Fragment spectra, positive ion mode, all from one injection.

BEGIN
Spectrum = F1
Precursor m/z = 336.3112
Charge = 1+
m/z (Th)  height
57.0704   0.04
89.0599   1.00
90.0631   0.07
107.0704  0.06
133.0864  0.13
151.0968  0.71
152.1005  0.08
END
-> [M+NH4]+ of C18H38O4; probably Triethylene Glycol Monododecyl Ether, CCCCCCCCCCCCOCCOCCOCCO or a near isomer. Class: Organooxygen compounds. Retention time: 6.4 min.
Peak formulas, by exact mass: 151.0968: C6H15O4+; 107.0704: C4H11O3+; 57.0704: C4H9+
Chance of each structure for C18H38O4 [M+NH4]+: Triethylene Glycol Monododecyl Ether, CCCCCCCCCCCCOCCOCCOCCO 0.77; 2-[2-(2-dodecan-2-yloxyethoxy)ethoxy]ethanol, CCCCCCCCCCC(C)OCCOCCOCCO 0.05; 2-[2-(2-dodecan-3-yloxyethoxy)ethoxy]ethanol, CCCCCCCCCC(CC)OCCOCCOCCO 0.04; none of these 0.14

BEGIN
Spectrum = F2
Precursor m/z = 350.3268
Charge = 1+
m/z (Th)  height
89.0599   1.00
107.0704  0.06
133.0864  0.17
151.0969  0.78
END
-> [M+NH4]+ of C19H40O4; a weak lead is 2-[2-(2-tridecoxyethoxy)ethoxy]ethanol, CCCCCCCCCCCCCOCCOCCOCCO or something close to it. Retention time: 6.8 min.
Peak formulas, by exact mass: 151.0969: C6H15O4+; 107.0704: C4H11O3+
Chance of each structure for C19H40O4 [M+NH4]+: 2-[2-(2-tridecoxyethoxy)ethoxy]ethanol, CCCCCCCCCCCCCOCCOCCOCCO 0.50; 2-[2-(2-tridecan-2-yloxyethoxy)ethoxy]ethanol, CCCCCCCCCCCC(C)OCCOCCOCCO 0.09; none of these 0.41

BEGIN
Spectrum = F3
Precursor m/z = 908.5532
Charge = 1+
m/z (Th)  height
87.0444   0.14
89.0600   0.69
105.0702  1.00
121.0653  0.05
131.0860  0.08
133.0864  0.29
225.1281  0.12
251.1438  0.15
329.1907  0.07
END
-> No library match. No formula scored well. Fragments with one fitting formula: 133.0864 C6H13O3+, 131.0860 C10H11+, 105.0702 C8H9+, 89.0600 C4H9O2+, 87.0444 C4H7O2+. Retention time: 6.6 min.

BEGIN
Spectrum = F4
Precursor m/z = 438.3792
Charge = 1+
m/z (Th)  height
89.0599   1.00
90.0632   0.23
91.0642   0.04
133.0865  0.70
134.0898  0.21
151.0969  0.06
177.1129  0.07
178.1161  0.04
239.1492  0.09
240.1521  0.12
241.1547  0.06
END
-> Likely formula C23H48O6 ([M+NH4]+, ion C23H52NO6+). Class: Organooxygen compounds. Retention time: 6.8 min.
Peak formulas, by exact mass: 239.1492: C10H23O6+; 151.0969: C6H15O4+
Chance of each structure for C23H48O6 [M+NH4]+: 2-[2-[2-[2-(2-tridecoxyethoxy)ethoxy]ethoxy]ethoxy]ethanol, CCCCCCCCCCCCCOCCOCCOCCOCCOCCO 0.10; CCCCCCCCCCCC(C)OCCOCCOCCOCCOCCO (in silico) 0.07; none of these 0.83

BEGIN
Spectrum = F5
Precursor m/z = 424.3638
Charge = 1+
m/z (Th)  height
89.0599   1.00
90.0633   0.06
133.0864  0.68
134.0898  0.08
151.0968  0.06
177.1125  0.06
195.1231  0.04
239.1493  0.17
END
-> [M+NH4]+ of C22H46O6; probably Laureth-5, CCCCCCCCCCCCOCCOCCOCCOCCOCCO or a near isomer. Class: Organooxygen compounds. Retention time: 6.4 min.
Peak formulas, by exact mass: 239.1493: C10H23O6+; 195.1231: C8H19O5+; 151.0968: C6H15O4+
Chance of each structure for C22H46O6 [M+NH4]+: Laureth-5, CCCCCCCCCCCCOCCOCCOCCOCCOCCO 0.49; CCCCCCCCCCC(C)OCCOCCOCCOCCOCCO 0.17; CCCCCCCCCC(CC)OCCOCCOCCOCCOCCO 0.09; CCCCCCCC(CCCC)OCCOCCOCCOCCOCCO 0.04; none of these 0.21

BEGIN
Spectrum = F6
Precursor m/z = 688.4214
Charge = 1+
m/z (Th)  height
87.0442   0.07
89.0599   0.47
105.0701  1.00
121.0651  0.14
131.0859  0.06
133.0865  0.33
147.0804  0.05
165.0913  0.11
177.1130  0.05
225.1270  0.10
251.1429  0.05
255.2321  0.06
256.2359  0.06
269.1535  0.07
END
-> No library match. No formula scored well. Fragments with one fitting formula: 133.0865 C6H13O3+, 131.0859 C10H11+, 121.0651 C8H9O+, 105.0701 C8H9+, 89.0599 C4H9O2+, 87.0442 C4H7O2+. Retention time: 6.7 min.

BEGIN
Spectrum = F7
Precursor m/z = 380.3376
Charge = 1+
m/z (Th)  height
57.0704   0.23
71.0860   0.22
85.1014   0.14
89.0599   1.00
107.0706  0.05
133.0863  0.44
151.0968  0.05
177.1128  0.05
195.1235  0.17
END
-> [M+NH4]+ of C20H42O5; probably 3,6,9,12-Tetraoxatetracosan-1-ol, CCCCCCCCCCCCOCCOCCOCCOCCO or a near isomer. Retention time: 6.5 min.
Peak formulas, by exact mass: 195.1235: C8H19O5+; 151.0968: C6H15O4+; 107.0706: C4H11O3+; 85.1014: C6H13+; 71.0860: C5H11+; 57.0704: C4H9+
Chance of each structure for C20H42O5 [M+NH4]+: 3,6,9,12-Tetraoxatetracosan-1-ol, CCCCCCCCCCCCOCCOCCOCCOCCO 0.81; 2-[2-[2-[2-(5-methylundecoxy)ethoxy]ethoxy]ethoxy]ethanol, CCCCCCC(C)CCCCOCCOCCOCCOCCO 0.05; none of these 0.14

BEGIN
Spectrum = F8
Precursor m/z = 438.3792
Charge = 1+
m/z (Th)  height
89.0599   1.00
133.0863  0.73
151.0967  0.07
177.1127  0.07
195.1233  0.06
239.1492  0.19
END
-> Likely formula C23H48O6 ([M+NH4]+, ion C23H52NO6+). Class: Organooxygen compounds. Retention time: 6.8 min.
Peak formulas, by exact mass: 239.1492: C10H23O6+; 195.1233: C8H19O5+; 151.0967: C6H15O4+
Chance of each structure for C23H48O6 [M+NH4]+: 2-[2-[2-[2-(2-tridecoxyethoxy)ethoxy]ethoxy]ethoxy]ethanol, CCCCCCCCCCCCCOCCOCCOCCOCCOCCO 0.13; CCCCCCCCCCCC(C)OCCOCCOCCOCCOCCO (in silico) 0.08; CCCCCCCC(CCCCC)OCCOCCOCCOCCOCCO 0.03; none of these 0.76

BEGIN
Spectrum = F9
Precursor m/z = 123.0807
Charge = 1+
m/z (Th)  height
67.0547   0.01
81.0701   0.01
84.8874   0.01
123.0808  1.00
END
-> Likely formula C8H10O ([M+H]+, ion C8H11O+). Retention time: 7.0 min.
Peak formulas, by exact mass: 81.0701: C6H9+; 67.0547: C5H7+

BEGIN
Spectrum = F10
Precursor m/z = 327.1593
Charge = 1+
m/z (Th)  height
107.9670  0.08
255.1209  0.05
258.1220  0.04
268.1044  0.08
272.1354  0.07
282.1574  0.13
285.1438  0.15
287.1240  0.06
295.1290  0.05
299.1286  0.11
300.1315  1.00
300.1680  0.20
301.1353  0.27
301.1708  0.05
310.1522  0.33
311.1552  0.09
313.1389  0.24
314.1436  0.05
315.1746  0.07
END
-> Reads as metal adduct ion. Retention time: 6.7 min.

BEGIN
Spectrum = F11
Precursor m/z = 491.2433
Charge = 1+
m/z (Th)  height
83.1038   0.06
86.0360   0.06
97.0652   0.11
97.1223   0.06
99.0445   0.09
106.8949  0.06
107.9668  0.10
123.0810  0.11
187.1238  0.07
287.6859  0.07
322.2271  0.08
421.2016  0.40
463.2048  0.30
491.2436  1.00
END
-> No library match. No formula scored well. Fragments with one fitting formula: 99.0445 C5H7O2+, 97.0652 C6H9O+. Retention time: 6.9 min.

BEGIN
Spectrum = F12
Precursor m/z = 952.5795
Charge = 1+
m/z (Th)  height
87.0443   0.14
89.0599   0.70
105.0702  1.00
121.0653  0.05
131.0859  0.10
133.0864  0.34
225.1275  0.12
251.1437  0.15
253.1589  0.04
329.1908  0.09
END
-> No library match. No formula scored well. Fragments with one fitting formula: 133.0864 C6H13O3+, 131.0859 C10H11+, 121.0653 C8H9O+, 105.0702 C8H9+, 89.0599 C4H9O2+, 87.0443 C4H7O2+. Retention time: 6.6 min.

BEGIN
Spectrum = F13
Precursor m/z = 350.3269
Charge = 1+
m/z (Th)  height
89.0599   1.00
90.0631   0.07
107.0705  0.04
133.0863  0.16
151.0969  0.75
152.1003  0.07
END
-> [M+NH4]+ of C19H40O4; a weak lead is 2-[2-(2-tridecoxyethoxy)ethoxy]ethanol, CCCCCCCCCCCCCOCCOCCOCCO or something close to it. Class: Organooxygen compounds. Retention time: 6.8 min.
Peak formulas, by exact mass: 151.0969: C6H15O4+; 107.0705: C4H11O3+
Chance of each structure for C19H40O4 [M+NH4]+: 2-[2-(2-tridecoxyethoxy)ethoxy]ethanol, CCCCCCCCCCCCCOCCOCCOCCO 0.50; 2-[2-(2-tridecan-2-yloxyethoxy)ethoxy]ethanol, CCCCCCCCCCCC(C)OCCOCCOCCO 0.09; none of these 0.41

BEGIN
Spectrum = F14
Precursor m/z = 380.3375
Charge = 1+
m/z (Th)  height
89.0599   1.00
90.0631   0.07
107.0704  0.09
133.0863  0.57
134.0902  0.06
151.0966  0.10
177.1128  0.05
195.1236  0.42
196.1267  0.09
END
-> [M+NH4]+ of C20H42O5; a weak lead is 3,6,9,12-Tetraoxatetracosan-1-ol, CCCCCCCCCCCCOCCOCCOCCOCCO or something close to it. Retention time: 6.4 min.
Peak formulas, by exact mass: 195.1236: C8H19O5+; 151.0966: C6H15O4+; 107.0704: C4H11O3+
Chance of each structure for C20H42O5 [M+NH4]+: 3,6,9,12-Tetraoxatetracosan-1-ol, CCCCCCCCCCCCOCCOCCOCCOCCO 0.69; 2-[2-[2-(2-dodecan-2-yloxyethoxy)ethoxy]ethoxy]ethanol, CCCCCCCCCCC(C)OCCOCCOCCOCCO 0.09; 2-[2-[2-(2-dodecan-3-yloxyethoxy)ethoxy]ethoxy]ethanol, CCCCCCCCCC(CC)OCCOCCOCCOCCO 0.06; none of these 0.16

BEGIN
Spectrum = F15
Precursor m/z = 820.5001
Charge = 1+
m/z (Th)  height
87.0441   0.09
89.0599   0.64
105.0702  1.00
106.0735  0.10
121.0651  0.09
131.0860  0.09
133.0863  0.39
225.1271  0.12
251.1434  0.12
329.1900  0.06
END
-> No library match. No formula scored well. Fragments with one fitting formula: 133.0863 C6H13O3+, 131.0860 C10H11+, 121.0651 C8H9O+, 105.0702 C8H9+, 89.0599 C4H9O2+, 87.0441 C4H7O2+. Retention time: 6.7 min.

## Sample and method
Organism or sample type: Homo sapiens
Acquired on: Q Exactive
Preparation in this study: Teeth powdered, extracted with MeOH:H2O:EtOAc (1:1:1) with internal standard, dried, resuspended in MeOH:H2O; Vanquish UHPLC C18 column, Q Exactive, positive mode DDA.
Material: tooth crown (enamel and dentin)
Treatment: peroxymonosulfate bleaching
Method: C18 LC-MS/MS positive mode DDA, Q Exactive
Dataset: phase 3 300 human teeth samples
